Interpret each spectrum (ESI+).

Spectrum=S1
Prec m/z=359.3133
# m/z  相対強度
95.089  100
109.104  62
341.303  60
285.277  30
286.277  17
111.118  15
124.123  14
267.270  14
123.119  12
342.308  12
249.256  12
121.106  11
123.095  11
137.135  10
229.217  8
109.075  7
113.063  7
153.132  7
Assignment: Losses from the precursor: H2O to 341.303. By mass alone: 111.118 C8H15+. Retention time: 472 s.

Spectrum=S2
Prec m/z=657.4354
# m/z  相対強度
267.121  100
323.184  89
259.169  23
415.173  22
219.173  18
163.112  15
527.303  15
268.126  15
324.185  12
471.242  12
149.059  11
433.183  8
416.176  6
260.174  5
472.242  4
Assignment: [M+H]+ of C39H60O8; best candidate, uncertain: CC(C)(C)c1cc(CCC(=O)OCC(CO)(CO)COC(=O)CCc2cc(C(C)(C)C)c(O)c(C(C)(C)C)c2)cc(C(C)(C)C)c1O. Retention time: 448 s.
Chance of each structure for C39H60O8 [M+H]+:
- CC(C)(C)c1cc(CCC(=O)OCC(CO)(CO)COC(=O)CCc2cc(C(C)(C)C)c(O)c(C(C)(C)C)c2)cc(C(C)(C)C)c1O: 0.64
- CC(C)(C)c1cc(CCC(=O)OCC(C)(COC(=O)CCc2cc(C(C)(C)C)c(O)c(C(C)(C)C)c2)C(O)O)cc(C(C)(C)C)c1O: 0.07
- none of these: 0.29
Peak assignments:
- 149.059 C9H9O2+
- 163.112 C11H15O+
- 219.173 C15H23O+
- 259.169 C17H23O2+
- 267.121 C14H19O5+
- 323.184 C18H27O5+
- 415.173 C23H27O7+
- 433.183 C23H29O8+
- 471.242 C27H35O7+
- 527.303 C31H43O7+

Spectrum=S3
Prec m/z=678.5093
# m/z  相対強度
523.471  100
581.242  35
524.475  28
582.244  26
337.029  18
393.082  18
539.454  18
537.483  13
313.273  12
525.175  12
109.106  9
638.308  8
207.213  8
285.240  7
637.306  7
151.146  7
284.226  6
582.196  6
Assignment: Likely formula C36H72NO8P ([M+H]+, ion C36H73NO8P+). Class: Glycerophospholipids. Retention time: 454 s.
Chance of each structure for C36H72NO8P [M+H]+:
- CCCCCCCCCCCCCCCC(=O)OCC(COP(=O)(O)OCCCN)OC(=O)CCCCCCCCCCCCC: 0.05
- CCCCCCCCCCCCCCCC(=O)OC(COC(=O)CCCCCCCCCCCCC)COP(=O)(O)OCCCN: 0.05
- none of these: 0.90
Peak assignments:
- 313.273 C19H37O3+
- 523.471 C33H63O4+

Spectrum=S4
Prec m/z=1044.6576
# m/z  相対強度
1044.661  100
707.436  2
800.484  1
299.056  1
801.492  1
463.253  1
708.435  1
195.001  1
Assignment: [M+Na]+ of C52H91N7O13; probably Surfactin B, CC(C)CCCCCCCCC1CC(=O)NC(CCC(=O)O)C(=O)NC(CC(C)C)C(=O)NC(CC(C)C)C(=O)NC(C(C)C)C(=O)NC(CC(=O)O)C(=O)NC(CC(C)C)C(=O)NC(CC(C)C)C(=O)O1 or a near isomer. Class: Peptidomimetics. Retention time: 455 s.
Chance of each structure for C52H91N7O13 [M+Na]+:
- Surfactin B, CC(C)CCCCCCCCC1CC(=O)NC(CCC(=O)O)C(=O)NC(CC(C)C)C(=O)NC(CC(C)C)C(=O)NC(C(C)C)C(=O)NC(CC(=O)O)C(=O)NC(CC(C)C)C(=O)NC(CC(C)C)C(=O)O1: 0.49
- Surfactin, CCCCCCCCCCCC1CC(=O)NC(CCC(=O)O)C(=O)NC(CC(C)C)C(=O)NC(CC(C)C)C(=O)NC(C(C)C)C(=O)NC(CC(=O)O)C(=O)NC(CC(C)C)C(=O)NC(CC(C)C)C(=O)O1: 0.07
- none of these: 0.44

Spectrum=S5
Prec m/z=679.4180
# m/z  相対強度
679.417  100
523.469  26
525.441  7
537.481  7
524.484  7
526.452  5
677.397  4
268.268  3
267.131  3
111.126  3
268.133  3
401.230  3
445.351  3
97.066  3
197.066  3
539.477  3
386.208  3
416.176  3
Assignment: Composition C39H60NaO8+; not identified further. Another ion of the same compound would help confirm this. Retention time: 448 s.

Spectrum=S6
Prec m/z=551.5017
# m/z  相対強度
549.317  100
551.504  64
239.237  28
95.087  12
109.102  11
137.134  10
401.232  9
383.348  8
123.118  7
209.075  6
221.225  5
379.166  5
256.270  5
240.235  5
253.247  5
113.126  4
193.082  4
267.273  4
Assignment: Tentative composition C35H67O4+. Retention time: 478 s.

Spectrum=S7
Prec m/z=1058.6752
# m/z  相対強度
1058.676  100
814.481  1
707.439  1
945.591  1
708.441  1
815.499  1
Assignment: [M+Na]+ of C53H93N7O13; a weak lead is Surfactin C, CC(C)CCCCCCCCCC1CC(O)=NC(CCC(=O)O)C(O)=NC(CC(C)C)C(O)=NC(CC(C)C)C(O)=NC(C(C)C)C(O)=NC(CC(=O)O)C(O)=NC(CC(C)C)C(O)=NC(CC(C)C)C(=O)O1 or something close to it. Retention time: 470 s.
Chance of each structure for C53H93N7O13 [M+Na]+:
- Surfactin C, CC(C)CCCCCCCCCC1CC(O)=NC(CCC(=O)O)C(O)=NC(CC(C)C)C(O)=NC(CC(C)C)C(O)=NC(C(C)C)C(O)=NC(CC(=O)O)C(O)=NC(CC(C)C)C(O)=NC(CC(C)C)C(=O)O1: 0.52
- CCC(C)CCCCCCCCC1CC(O)=NC(CCC(=O)O)C(O)=NC(CC(C)C)C(O)=NC(CC(C)C)C(O)=NC(C(C)C)C(O)=NC(CC(=O)O)C(O)=NC(CC(C)C)C(O)=NC(CC(C)C)C(=O)O1: 0.05
- none of these: 0.43

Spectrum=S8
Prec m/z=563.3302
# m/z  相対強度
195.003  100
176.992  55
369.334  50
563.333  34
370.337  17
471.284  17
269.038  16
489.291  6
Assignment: Tentatively the lipid LPG 20:0 (C26H53O9P, [M+Na]+). Retention time: 445 s.
Peak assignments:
- 176.992 C3H7NaO5P+
- 195.003 C3H9NaO6P+
- 563.333 precursor

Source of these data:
Source: Bacillus subtilis
Instrument: maXis
Strain: EA-CB0015
Genotype: morphotype S
Study: Morphotypes of Bacillus subtilis EA-CB0015
